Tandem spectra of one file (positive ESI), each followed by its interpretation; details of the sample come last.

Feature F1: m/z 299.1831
(57.0700,2) = C4H9+ / (67.0541,1) = C5H7+ / (69.0701,1) = C5H9+ / (71.0857,1) = C5H11+ / (73.0282,1) = C3H5O2+ / (81.0701,1) = C6H9+ / (83.0856,2) = C6H11+ / (87.0441,10) = C4H7O2+ / (89.0598,9) = C4H9O2+ / (95.0854,1) = C7H11+ / (97.0653,1) = C6H9O+ / (109.1010,2) = C8H13+ / (110.0710,1) / (121.1008,1) = C9H13+ / (127.1126,1) = C8H15O+ / (133.0856,3) = C6H13O3+ / (148.0860,1) / (158.1908,1) / (175.0969,1) = C8H15O4+ / (177.1117,1) = C8H17O4+ / (195.1217,1) = C8H19O5+ / (235.8933,1) / (245.2270,1) / (253.1767,7) = C13H26NaO3+ (loss of CH2O2) / (256.2636,1) / (257.1505,1) / (257.2668,5) / (258.2775,1) / (283.1739,5) / (299.1825,100) = C14H28NaO5+ (precursor)
What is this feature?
C14H28NaO5+; most likely C14H28O5 as [M+Na]+. No structure assigned. Another ion of the same compound would help confirm this. Observed at 599 s.

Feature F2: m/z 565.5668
(59.0494,3) / (95.0853,4) / (281.2946,34) = C18H37N2+ / (282.2784,97) = C18H36NO+ / (283.2827,11) / (299.3054,27) = C18H39N2O+ / (309.3261,30) = C20H41N2+ / (310.3094,100) = C20H40NO+ / (311.3145,12) / (327.3367,28) = C20H43N2O+ / (565.5663,30) = C36H73N2O2+ (precursor)
What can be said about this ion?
[M+H]+ of C36H72N2O2; probably N-[2-(hexadecanoylamino)ethyl]octadecanamide, CCCCCCCCCCCCCCCCCC(=O)NCCNC(=O)CCCCCCCCCCCCCCC or a near isomer. Class: Fatty Acyls. Observed at 600 s.
Ranked candidates for C36H72N2O2 [M+H]+: N-[2-(hexadecanoylamino)ethyl]octadecanamide, CCCCCCCCCCCCCCCCCC(=O)NCCNC(=O)CCCCCCCCCCCCCCC, p=73%; other, p=27%

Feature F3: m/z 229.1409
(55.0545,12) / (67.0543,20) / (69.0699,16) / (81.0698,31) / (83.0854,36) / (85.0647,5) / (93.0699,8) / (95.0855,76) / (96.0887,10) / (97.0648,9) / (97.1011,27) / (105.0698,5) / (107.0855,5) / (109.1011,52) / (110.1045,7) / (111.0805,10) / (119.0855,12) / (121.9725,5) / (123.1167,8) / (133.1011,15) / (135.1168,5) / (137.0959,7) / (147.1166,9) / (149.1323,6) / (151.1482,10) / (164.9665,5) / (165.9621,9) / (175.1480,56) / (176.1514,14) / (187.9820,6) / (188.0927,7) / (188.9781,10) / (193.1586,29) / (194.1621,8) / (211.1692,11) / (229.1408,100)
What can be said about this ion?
Unassigned. Observed at 602 s.

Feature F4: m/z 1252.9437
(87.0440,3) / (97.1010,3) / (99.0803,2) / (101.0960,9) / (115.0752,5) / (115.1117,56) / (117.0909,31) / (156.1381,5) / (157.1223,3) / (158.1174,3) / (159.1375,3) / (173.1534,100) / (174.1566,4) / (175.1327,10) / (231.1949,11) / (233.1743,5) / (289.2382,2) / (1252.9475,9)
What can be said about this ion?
Small ions: 173.1534 C10H21O2+, 117.0909 C6H13O2+, 115.1117 C7H15O+, 115.0752 C6H11O2+, 101.0960 C6H13O+. Observed at 593 s.

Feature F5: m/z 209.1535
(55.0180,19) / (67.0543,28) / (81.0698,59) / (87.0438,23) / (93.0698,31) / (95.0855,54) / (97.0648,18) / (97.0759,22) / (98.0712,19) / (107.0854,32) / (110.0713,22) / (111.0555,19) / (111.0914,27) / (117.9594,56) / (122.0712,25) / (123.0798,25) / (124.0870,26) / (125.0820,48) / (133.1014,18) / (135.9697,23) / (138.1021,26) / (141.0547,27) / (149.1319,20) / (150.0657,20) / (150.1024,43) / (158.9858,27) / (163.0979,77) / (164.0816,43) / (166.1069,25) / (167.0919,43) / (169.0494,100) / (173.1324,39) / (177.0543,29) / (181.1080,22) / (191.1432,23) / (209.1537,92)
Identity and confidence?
Precursor loses H2O to 191.1432, 2 H2O to 173.1324, C2H4O2 to 149.1319. Small ions: 150.1024 C8H12N3+, 149.1319 C11H17+, 138.1021 C7H12N3+, 133.1014 C10H13+, 107.0854 C8H11+, 97.0648 C6H9O+, 95.0855 C7H11+, 93.0698 C7H9+, 87.0438 C4H7O2+, 81.0698 C6H9+, 67.0543 C5H7+, 55.0180 C3H3O+. Observed at 600 s.

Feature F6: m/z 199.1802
(57.0703,2) / (66.0339,5) = C4H4N+ / (69.0700,3) / (70.0651,5) = C4H8N+ / (74.0964,52) = C4H12N+ / (81.0698,3) / (83.0854,5) = C6H11+ / (85.0648,2) / (85.0759,8) = C4H9N2+ / (86.0963,2) / (87.0553,3) / (91.0541,16) = C7H7+ / (92.0576,3) / (95.0857,3) / (97.0649,2) / (100.0756,18) = C5H10NO+ (loss of C6H13N) / (102.0913,8) = C5H12NO+ (loss of C6H11N) / (109.0397,3) / (110.0712,6) / (111.0917,3) / (112.0871,3) / (117.9594,2) / (118.0398,10) / (132.0555,2) / (136.0504,12) / (153.1133,13) / (158.1538,100) = C9H20NO+ (loss of C2H3N) / (158.1898,2) / (158.9859,2) / (159.0663,24) / (159.1577,4) / (160.0742,10) / (163.1481,3) / (177.0768,2) / (199.1803,35) = C11H23N2O+ (precursor)
Annotation?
Ion formula C11H23N2O+; adduct and structure open. Class: Organic carbonic acids and derivatives. This scan alone may not settle the call. Observed at 608 s.

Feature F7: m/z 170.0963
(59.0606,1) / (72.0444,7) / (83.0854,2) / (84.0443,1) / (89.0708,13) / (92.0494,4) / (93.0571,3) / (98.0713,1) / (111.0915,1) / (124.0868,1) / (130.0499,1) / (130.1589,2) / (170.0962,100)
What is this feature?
Ion formula C12H12N+; adduct and structure open. May be an in-source fragment. Observed at 591 s.

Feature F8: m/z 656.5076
(55.0546,3) / (57.0702,14) = C4H9+ / (59.0494,24) = C3H7O+ / (67.0543,40) = C5H7+ / (69.0699,5) = C5H9+ / (71.0856,12) = C5H11+ / (81.0699,16) = C6H9+ / (83.0854,10) = C6H11+ / (85.0648,3) / (85.1011,8) = C6H13+ / (89.0598,3) / (91.0542,3) / (93.0700,4) = C7H9+ / (95.0855,17) = C7H11+ / (97.1013,4) = C7H13+ / (107.0856,4) / (109.1011,89) = C8H13+ / (110.1046,5) / (111.0805,4) = C7H11O+ / (117.0911,4) = C6H13O2+ / (119.0856,8) = C9H11+ / (123.1170,4) = C9H15+ / (137.0956,6) = C9H13O+ / (155.1061,9) = C9H15O2+ / (173.1172,40) = C9H17O3+ / (173.1523,2) / (239.2370,4) / (383.2426,88) = C21H35O6+ / (384.2456,11) / (401.2296,4) / (411.3616,20) / (412.3658,8) / (467.3728,100) = C28H51O5+ / (468.3755,18)
Annotation?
Best ion formula, uncertain: C37H70NO8+. Observed at 590 s.

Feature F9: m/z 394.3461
(57.0702,2) = C4H9+ / (67.0542,1) / (69.0699,1) = C5H9+ / (69.9760,1) / (71.0856,2) = C5H11+ / (81.0698,2) = C6H9+ / (83.0853,1) = C6H11+ / (85.1010,1) = C6H13+ / (89.0596,1) / (93.0697,1) / (95.0853,2) = C7H11+ / (97.1010,1) / (107.0854,1) / (109.1014,1) = C8H13+ / (121.1011,1) / (133.0854,1) / (133.1011,2) = C10H13+ / (134.0963,1) = C9H12N+ / (145.1012,2) = C11H13+ / (147.1164,1) = C11H15+ / (157.1010,1) = C12H13+ / (159.1166,2) = C12H15+ / (173.1326,1) = C13H17+ / (201.1633,1) / (322.2523,22) = C23H32N+ (loss of C5H12) / (323.2559,11) / (354.3723,1) / (394.3464,100) = C28H44N+ (precursor)
Identity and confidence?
[M+H]+ of C28H43N; probably DODPA, CC(C)(C)CC(C)(C)c1ccc(Nc2ccc(C(C)(C)CC(C)(C)C)cc2)cc1 or a near isomer. Class: Benzene and substituted derivatives. Observed at 594 s.
Ranked candidates for C28H43N [M+H]+: DODPA, CC(C)(C)CC(C)(C)c1ccc(Nc2ccc(C(C)(C)CC(C)(C)C)cc2)cc1, p=46%; other, p=54%

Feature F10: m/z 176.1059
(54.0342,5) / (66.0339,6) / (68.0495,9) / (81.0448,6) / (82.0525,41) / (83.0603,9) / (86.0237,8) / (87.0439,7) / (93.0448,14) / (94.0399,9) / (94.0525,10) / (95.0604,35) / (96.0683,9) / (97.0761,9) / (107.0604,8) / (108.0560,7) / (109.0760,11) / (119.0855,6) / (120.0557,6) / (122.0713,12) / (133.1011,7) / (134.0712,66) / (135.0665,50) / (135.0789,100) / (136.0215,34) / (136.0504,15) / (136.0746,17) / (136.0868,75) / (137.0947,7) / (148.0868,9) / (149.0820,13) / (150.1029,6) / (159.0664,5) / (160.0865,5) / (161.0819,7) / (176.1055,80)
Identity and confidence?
Small ions: 161.0819 C8H9N4+, 149.0820 C7H9N4+, 148.0868 C8H10N3+, 136.0868 C7H10N3+, 135.0665 C6H7N4+, 134.0712 C7H8N3+, 133.1011 C10H13+, 122.0713 C6H8N3+, 120.0557 C6H6N3+, 119.0855 C9H11+, 109.0760 C6H9N2+, 108.0560 C5H6N3+, 107.0604 C6H7N2+, 68.0495 C4H6N+, 66.0339 C4H4N+, 54.0342 C3H4N+. Observed at 595 s.

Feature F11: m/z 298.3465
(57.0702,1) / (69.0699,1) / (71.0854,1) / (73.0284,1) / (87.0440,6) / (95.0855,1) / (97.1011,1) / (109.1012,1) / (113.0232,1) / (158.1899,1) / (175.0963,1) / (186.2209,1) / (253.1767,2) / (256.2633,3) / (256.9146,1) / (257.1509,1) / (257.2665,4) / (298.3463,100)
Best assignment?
Best ion formula, uncertain: C20H44N+. This spectrum alone may not be enough to confirm it. Observed at 602 s.

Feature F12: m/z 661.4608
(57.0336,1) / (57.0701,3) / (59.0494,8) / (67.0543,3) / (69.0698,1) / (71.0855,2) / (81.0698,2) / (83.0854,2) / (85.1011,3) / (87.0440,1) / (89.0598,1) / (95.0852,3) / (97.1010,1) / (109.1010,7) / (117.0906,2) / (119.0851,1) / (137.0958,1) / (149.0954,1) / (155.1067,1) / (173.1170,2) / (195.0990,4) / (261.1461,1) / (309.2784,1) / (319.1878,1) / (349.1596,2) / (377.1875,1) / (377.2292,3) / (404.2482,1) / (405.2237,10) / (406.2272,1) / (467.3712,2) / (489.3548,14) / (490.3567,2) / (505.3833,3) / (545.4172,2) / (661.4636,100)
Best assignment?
Small ions: 173.1170 C9H17O3+, 155.1067 C9H15O2+, 119.0851 C9H11+, 117.0906 C6H13O2+, 109.1010 C8H13+, 95.0852 C7H11+, 89.0598 C4H9O2+, 87.0440 C4H7O2+, 85.1011 C6H13+, 83.0854 C6H11+, 81.0698 C6H9+, 71.0855 C5H11+, 69.0698 C5H9+, 67.0543 C5H7+, 59.0494 C3H7O+, 57.0701 C4H9+, 57.0336 C3H5O+. Observed at 589 s.

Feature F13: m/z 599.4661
(59.0494,6) = C3H7O+ / (71.0855,2) / (81.0699,10) = C6H9+ / (89.0597,3) / (117.0911,3) / (157.1015,3) / (411.3617,100) = C29H47O+ / (412.3656,16)
Best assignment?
C38H63O5+; most likely C38H62O5 as [M+H]+. No structure assigned. Class: Steroids and steroid derivatives. Observed at 604 s.
Ranked candidates for C38H62O5 [M+H]+: CCC(CCC(C)C1CCC2C3C(=O)C=C4CC(OC(=O)CCCCCCCC(=O)O)CCC4(C)C3CCC12C)C(C)C (in silico), p=13%; CCCCCCCCCCCCC=CC12C(=O)OC3(C)OC4(C)OC(=O)C(=CC1CCCCCCCCCCCC)C4C32, p=6%; other, p=81%

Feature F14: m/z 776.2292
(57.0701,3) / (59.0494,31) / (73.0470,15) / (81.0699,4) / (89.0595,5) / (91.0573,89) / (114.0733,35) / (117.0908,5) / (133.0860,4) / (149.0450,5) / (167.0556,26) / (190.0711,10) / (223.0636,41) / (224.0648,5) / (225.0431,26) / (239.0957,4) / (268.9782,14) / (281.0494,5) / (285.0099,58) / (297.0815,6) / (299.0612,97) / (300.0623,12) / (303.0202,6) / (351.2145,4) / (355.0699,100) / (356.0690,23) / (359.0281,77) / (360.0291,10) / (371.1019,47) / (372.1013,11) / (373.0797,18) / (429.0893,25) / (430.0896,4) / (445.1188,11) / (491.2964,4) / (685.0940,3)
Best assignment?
Reads as siloxane background ion. Observed at 598 s.

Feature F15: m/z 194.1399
(58.0654,27) = C3H8N+ / (59.0606,18) = C2H7N2+ / (70.0650,15) = C4H8N+ / (81.0699,23) = C6H9+ / (83.0602,22) = C4H7N2+ / (85.0758,18) = C4H9N2+ / (89.0596,100) / (93.0699,17) / (95.0854,19) / (96.0807,15) = C6H10N+ (loss of C3H6N4) / (97.0647,20) / (107.0854,17) / (109.0761,22) = C6H9N2+ (loss of C3H7N3) / (110.0712,47) = C5H8N3+ (loss of C4H8N2) / (111.0916,46) = C6H11N2+ (loss of C3H5N3) / (112.0870,38) = C5H10N3+ (loss of C4H6N2) / (124.0870,19) = C6H10N3+ (loss of C3H6N2) / (125.0597,22) / (133.0859,32) / (135.0441,60) / (135.1170,19) / (136.0868,59) = C7H10N3+ (loss of C2H6N2) / (138.0660,17) / (149.0600,24) / (149.0819,19) = C7H9N4+ (loss of C2H7N) / (151.0974,56) = C7H11N4+ (loss of C2H5N) / (152.0814,52) / (152.1177,34) = C8H14N3+ (loss of CH2N2) / (153.0540,36) / (153.0652,14) / (153.0751,24) / (153.1134,66) = C7H13N4+ (loss of C2H3N) / (154.0602,14) / (175.1479,27) / (177.1134,33) / (194.1394,90) = C9H16N5+ (precursor)
Best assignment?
Best ion formula, uncertain: C9H16N5+. Observed at 589 s.

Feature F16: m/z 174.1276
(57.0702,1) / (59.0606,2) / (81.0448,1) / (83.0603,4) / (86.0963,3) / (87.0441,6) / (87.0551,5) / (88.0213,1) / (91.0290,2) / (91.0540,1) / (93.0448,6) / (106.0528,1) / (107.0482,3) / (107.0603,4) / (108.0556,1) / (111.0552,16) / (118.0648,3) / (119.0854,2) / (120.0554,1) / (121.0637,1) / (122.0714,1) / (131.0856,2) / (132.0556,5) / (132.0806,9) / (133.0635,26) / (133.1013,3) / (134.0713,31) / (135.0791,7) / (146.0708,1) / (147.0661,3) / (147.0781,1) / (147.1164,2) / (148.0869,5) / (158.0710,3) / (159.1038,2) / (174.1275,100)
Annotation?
Best ion formula, uncertain: C12H16N+. Observed at 598 s.

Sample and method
Source given for the study: built environment
MS platform: Q Exactive
Preparation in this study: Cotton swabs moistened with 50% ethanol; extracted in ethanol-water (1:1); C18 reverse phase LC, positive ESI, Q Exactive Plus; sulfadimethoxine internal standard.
Method: C18 positive ESI Q Exactive Plus
Extract: 50% ethanol
Setting: research building
Surface location: garbage_can
Material: metal surface swab
Project: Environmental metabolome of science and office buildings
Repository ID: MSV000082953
